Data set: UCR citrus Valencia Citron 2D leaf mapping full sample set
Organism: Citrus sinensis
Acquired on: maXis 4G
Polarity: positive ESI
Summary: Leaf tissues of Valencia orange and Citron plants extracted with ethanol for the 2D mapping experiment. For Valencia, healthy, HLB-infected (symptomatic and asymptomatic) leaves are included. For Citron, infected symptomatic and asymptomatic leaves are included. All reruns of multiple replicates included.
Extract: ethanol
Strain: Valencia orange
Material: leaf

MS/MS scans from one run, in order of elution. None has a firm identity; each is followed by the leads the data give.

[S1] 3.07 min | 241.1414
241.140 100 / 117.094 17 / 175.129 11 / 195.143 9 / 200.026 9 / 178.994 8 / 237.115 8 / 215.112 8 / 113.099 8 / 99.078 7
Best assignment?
Unknown.

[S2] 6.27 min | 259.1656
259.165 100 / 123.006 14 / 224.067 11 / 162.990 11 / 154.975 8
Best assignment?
Ion formula probably C12H23N2O4+.

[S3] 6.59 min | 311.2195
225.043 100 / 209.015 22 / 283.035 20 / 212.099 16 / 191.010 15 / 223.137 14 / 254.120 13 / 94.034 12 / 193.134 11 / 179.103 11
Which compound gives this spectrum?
Unknown.

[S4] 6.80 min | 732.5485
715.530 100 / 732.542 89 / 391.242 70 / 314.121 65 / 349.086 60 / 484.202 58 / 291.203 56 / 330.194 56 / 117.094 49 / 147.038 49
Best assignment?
Ion formula probably C36H78NO13+. Another ion of the same compound would help confirm this.

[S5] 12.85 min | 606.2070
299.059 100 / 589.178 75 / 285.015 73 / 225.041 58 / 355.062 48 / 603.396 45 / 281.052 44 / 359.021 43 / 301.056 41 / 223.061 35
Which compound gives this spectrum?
Mass differences fit NH3 to 589.178.
